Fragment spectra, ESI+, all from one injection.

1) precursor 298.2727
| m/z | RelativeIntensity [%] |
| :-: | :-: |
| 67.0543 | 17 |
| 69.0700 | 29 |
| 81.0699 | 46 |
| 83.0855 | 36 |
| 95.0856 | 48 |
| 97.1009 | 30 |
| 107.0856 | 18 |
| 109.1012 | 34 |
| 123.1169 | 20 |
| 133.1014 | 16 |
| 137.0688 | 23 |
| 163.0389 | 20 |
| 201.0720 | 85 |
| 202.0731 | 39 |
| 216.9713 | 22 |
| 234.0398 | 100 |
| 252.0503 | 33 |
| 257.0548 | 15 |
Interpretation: C18H36NO2+; most likely C18H32O2 as [M+NH4]+. No structure assigned. RT 358 s.

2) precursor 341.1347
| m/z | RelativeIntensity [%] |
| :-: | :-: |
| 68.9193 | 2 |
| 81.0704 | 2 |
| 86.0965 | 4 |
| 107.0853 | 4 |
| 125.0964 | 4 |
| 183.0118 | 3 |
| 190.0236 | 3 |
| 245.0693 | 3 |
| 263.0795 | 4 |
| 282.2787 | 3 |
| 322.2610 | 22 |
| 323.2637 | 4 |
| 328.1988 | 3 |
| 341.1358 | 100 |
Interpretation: By mass alone: 125.0964 C8H13O+, 107.0853 C8H11+, 86.0965 C5H12N+, 81.0704 C6H9+. RT 361 s.

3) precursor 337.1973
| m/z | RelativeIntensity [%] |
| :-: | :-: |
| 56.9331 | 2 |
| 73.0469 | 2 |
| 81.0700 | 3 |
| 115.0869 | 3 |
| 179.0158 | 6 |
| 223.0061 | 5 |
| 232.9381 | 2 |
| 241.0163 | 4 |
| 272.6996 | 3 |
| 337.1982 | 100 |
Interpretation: Ion formula probably C17H30NaO5+. This ion alone may not settle the call. RT 369 s.

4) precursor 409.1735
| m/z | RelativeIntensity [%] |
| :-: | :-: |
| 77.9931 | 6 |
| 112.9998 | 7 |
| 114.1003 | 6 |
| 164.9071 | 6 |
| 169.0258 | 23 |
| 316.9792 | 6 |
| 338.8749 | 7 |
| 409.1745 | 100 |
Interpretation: Ion formula probably C21H26N2NaO5+. This ion alone may not settle the call. RT 369 s.

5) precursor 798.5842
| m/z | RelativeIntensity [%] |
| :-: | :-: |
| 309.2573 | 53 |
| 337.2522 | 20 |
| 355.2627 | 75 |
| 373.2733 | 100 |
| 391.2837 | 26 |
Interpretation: [2M+NH4]+ of C24H38O4; probably 12-Ketolithocholic acid, CC(CCC(=O)O)C1CCC2C3CCC4CC(O)CCC4(C)C3CC(=O)C12C or a near isomer. Class: Steroids and steroid derivatives. This ion alone may not settle the call. Confidence 0.73. RT 371 s.
Assigned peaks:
  391.2837 C24H39O4+
  373.2733 C24H37O3+
  355.2627 C24H35O2+
  337.2522 C24H33O+
  309.2573 C23H33+

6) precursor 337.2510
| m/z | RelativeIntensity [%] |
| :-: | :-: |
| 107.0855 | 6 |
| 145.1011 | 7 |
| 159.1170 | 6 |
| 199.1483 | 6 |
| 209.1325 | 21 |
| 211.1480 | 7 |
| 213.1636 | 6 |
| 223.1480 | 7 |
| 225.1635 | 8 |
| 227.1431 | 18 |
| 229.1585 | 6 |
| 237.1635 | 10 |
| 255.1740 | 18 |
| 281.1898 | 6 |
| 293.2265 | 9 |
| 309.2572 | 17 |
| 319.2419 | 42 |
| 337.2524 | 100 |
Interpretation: Ion formula C24H33O+; adduct and structure open. A better scan would help confirm this. Confidence 0.93. RT 372 s.
Assigned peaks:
  337.2524 C24H33O+ (precursor)
  319.2419 C24H31+
  309.2572 C23H33+
  293.2265 C22H29+
  281.1898 C20H25O+
  255.1740 C18H23O+
  237.1635 C18H21+
  229.1585 C16H21O+
  227.1431 C16H19O+
  225.1635 C17H21+
  223.1480 C17H19+
  213.1636 C16H21+
  211.1480 C16H19+
  209.1325 C16H17+
  199.1483 C15H19+
  159.1170 C12H15+
  145.1011 C11H13+
  107.0855 C8H11+

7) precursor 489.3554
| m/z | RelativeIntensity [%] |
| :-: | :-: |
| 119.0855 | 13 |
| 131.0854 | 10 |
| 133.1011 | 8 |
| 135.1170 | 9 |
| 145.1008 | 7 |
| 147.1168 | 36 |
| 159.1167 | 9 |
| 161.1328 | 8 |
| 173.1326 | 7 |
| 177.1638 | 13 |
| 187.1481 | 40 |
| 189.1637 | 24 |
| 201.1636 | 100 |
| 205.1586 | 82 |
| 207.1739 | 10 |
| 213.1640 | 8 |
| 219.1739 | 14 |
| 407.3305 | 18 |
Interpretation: C30H49O5+; most likely C30H48O5 as [M+H]+. No structure assigned. Confidence 0.92. RT 372 s.
Chance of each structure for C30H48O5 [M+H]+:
  euscaphic acid, CC1CCC2(C(=O)O)CCC3(C)C(=CCC4C5(C)CC(O)C(O)C(C)(C)C5CCC43C)C2C1(C)O (0.11)
  Asiatic Acid, CC1CCC2(C(=O)O)CCC3(C)C(=CCC4C5(C)CC(O)C(O)C(C)(CO)C5CCC43C)C2C1C (0.09)
  CC1CC(C(=O)O)C2CCC3(C)C(=CCC4C5(C)CC(O)C(O)C(C)(CO)C5CCC43C)C2C1C (0.05)
  CC1CCC2(C(=O)O)CCC3(C)C(=CCC4C5(C)CCC(O)(O)C(C)(CO)C5CCC43C)C2C1C (0.03)
  arjunic acid, CC1(C)CCC2(C(=O)O)CCC3(C)C(=CCC4C5(C)CC(O)C(O)C(C)(C)C5CCC43C)C2C1O (0.03)
  other (0.69)
Assigned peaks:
  407.3305 C29H43O+
  219.1739 C15H23O+
  213.1640 C16H21+
  207.1739 C14H23O+
  205.1586 C14H21O+
  201.1636 C15H21+
  189.1637 C14H21+
  187.1481 C14H19+
  177.1638 C13H21+
  173.1326 C13H17+
  161.1328 C12H17+
  159.1167 C12H15+
  147.1168 C11H15+
  145.1008 C11H13+
  135.1170 C10H15+
  133.1011 C10H13+
  131.0854 C10H11+
  119.0855 C9H11+

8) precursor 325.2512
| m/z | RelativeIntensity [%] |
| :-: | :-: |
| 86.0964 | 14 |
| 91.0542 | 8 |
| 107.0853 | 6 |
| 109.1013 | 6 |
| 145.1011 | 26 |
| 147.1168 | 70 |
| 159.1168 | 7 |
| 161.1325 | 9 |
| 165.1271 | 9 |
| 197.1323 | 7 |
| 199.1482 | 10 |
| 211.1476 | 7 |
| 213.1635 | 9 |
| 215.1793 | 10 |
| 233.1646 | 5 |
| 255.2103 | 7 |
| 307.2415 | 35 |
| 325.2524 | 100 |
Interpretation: Precursor loses H2O to 307.2415. By mass alone: 165.1271 C11H17O+, 161.1325 C12H17+, 159.1168 C12H15+, 147.1168 C11H15+, 145.1011 C11H13+, 109.1013 C8H13+, 107.0853 C8H11+, 91.0542 C7H7+, 86.0964 C5H12N+. RT 377 s.

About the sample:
Organism or sample type: Gorilla gorilla
MS platform: Q Exactive
Sample: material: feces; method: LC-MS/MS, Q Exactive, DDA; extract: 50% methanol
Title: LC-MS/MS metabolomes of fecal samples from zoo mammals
